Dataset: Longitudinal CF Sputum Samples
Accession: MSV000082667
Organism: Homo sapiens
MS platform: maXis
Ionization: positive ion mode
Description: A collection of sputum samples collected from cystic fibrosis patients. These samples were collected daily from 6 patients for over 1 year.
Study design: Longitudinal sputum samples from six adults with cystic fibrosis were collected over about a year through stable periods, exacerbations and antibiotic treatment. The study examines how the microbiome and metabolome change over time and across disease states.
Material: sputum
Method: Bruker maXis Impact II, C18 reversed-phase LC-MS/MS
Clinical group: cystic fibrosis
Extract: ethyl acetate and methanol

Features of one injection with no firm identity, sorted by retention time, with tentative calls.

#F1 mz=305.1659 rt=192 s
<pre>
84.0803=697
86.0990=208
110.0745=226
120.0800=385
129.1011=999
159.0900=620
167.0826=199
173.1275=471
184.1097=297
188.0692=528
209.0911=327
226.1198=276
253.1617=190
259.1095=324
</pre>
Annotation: Small ions: 120.0800 C8H10N+, 84.0803 C5H10N+.

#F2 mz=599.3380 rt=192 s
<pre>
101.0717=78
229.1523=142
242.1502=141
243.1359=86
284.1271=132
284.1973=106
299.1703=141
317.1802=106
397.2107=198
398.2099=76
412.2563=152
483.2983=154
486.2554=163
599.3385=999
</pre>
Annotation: Ion C27H47N6O9+, likely [M+H]+ of C27H46N6O9; structure open. A better scan would help confirm this. Estimated probability 0.75.
Annotated peaks: m/z 101.0717 C4H9N2O+; m/z 242.1502 C11H20N3O3+; m/z 243.1359 C14H17N3O+•; m/z 284.1271 C17H18NO3+; m/z 317.1802 C13H25N4O5+; m/z 412.2563 C21H36N2O6+•; m/z 486.2554 C21H36N5O8+

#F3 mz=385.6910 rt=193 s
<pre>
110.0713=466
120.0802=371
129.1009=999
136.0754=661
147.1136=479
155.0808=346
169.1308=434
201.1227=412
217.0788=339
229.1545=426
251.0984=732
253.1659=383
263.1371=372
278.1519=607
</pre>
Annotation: Small ions: 155.0808 C7H11N2O2+, 136.0754 C8H10NO+, 120.0802 C8H10N+, 110.0713 C5H8N3+.

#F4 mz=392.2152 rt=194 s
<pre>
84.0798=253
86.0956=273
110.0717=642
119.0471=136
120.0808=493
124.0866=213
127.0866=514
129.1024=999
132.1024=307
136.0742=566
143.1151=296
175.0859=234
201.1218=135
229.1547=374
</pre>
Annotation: Ion C20H30N3O5+, likely [M+H]+ of C20H29N3O5; structure open. A better scan would help confirm this. Estimated probability 0.72.
Annotated peaks: m/z 84.0798 C5H10N+; m/z 86.0956 C5H12N+; m/z 110.0717 C5H8N3+; m/z 119.0471 C6H5N3+•; m/z 120.0808 C8H10N+; m/z 124.0866 C6H10N3+; m/z 127.0866 C6H11N2O+; m/z 129.1024 C6H13N2O+; m/z 132.1024 C6H14NO2+; m/z 175.0859 C10H11N2O+; m/z 229.1547 C11H21N2O3+
Candidates for C20H29N3O5 [M+H]+, with the chance of each: Tyr-Pro-Ile, CCC(C)C(NC(=O)C1CCCN1C(=O)C(N)Cc1ccc(O)cc1)C(=O)O, p=15%; Tyr-Pro-Leu, CC(C)CC(NC(=O)C1CCCN1C(=O)C(N)Cc1ccc(O)cc1)C(=O)O, p=8%; not listed, p=77%

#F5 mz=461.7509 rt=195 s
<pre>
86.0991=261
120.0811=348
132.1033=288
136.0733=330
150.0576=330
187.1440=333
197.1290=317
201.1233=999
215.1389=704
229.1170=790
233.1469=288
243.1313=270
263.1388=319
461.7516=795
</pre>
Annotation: Small ions: 120.0811 C8H10N+.

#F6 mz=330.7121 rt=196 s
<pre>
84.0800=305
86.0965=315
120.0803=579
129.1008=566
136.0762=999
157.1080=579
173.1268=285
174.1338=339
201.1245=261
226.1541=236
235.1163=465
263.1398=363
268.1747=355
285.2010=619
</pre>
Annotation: Small ions: 120.0803 C8H10N+, 86.0965 C5H12N+.

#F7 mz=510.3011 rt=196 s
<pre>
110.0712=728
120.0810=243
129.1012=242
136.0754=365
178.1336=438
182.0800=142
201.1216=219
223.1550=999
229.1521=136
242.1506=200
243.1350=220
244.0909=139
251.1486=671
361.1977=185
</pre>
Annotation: Ion C23H40N7O6+, likely [M+H]+ of C23H39N7O6; structure open. Estimated probability 0.84.
Annotated peaks: m/z 110.0712 C5H8N3+; m/z 120.0810 C8H10N+; m/z 129.1012 C6H13N2O+; m/z 136.0754 C8H10NO+; m/z 178.1336 C10H16N3+; m/z 182.0800 C9H12NO3+; m/z 223.1550 C11H19N4O+; m/z 243.1350 C12H15N6+; m/z 244.0909 C7H12N6O4+•; m/z 251.1486 C11H23O6+; m/z 361.1977 C17H25N6O3+

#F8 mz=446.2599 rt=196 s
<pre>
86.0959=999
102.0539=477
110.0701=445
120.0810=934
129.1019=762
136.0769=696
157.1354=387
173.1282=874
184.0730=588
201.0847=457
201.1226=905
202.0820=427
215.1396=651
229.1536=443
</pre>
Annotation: Small ions: 173.1282 C8H17N2O2+, 129.1019 C6H13N2O+, 120.0810 C8H10N+, 86.0959 C5H12N+.

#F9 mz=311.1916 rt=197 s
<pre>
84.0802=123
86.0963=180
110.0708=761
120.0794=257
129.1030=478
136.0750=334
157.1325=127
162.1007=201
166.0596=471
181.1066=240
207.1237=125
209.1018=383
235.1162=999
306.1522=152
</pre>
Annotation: Small ions: 110.0708 C5H8N3+, 86.0963 C5H12N+, 84.0802 C5H10N+.

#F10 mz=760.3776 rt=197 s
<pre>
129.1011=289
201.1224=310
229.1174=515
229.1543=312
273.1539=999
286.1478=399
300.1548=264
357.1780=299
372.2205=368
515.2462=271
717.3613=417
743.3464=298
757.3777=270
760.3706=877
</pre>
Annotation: Not annotated.

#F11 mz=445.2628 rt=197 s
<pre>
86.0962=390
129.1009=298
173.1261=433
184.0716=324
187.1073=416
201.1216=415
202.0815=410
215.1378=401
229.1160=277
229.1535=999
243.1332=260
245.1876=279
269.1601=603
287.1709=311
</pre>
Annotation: Small ions: 86.0962 C5H12N+.

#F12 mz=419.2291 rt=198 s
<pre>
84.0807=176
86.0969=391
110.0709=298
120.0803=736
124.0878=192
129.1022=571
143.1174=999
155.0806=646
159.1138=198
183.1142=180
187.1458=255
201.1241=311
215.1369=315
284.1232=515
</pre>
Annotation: Small ions: 143.1174 C7H15N2O+, 129.1022 C6H13N2O+, 120.0803 C8H10N+, 110.0709 C5H8N3+, 84.0807 C5H10N+.

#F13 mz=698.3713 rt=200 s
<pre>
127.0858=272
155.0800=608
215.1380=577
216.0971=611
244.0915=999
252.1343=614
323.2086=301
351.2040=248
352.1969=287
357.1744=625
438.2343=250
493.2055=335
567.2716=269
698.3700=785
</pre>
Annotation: Best ion formula, uncertain: C31H52N7O11+. A better scan would help confirm this. Estimated probability 0.74.
Annotated peaks: m/z 127.0858 C6H11N2O+; m/z 155.0800 C5H9N5O+•; m/z 215.1380 C10H19N2O3+; m/z 216.0971 C8H14N3O4+; m/z 244.0915 C9H14N3O5+; m/z 252.1343 C12H18N3O3+; m/z 357.1744 C14H29O10+; m/z 438.2343 C20H32N5O6+; m/z 493.2055 C25H33O10+; m/z 698.3700 C31H52N7O11+ (precursor)

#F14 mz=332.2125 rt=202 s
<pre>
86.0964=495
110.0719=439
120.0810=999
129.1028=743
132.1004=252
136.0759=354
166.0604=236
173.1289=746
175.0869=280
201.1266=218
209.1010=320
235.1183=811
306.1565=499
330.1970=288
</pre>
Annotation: Small ions: 120.0810 C8H10N+, 86.0964 C5H12N+.

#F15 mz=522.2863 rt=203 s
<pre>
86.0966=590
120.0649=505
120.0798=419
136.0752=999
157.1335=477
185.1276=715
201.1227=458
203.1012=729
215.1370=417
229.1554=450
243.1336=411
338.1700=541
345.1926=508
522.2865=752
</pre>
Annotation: Small ions: 157.1335 C8H17N2O+, 136.0752 C8H10NO+, 120.0649 C4H10NO3+, 86.0966 C5H12N+.
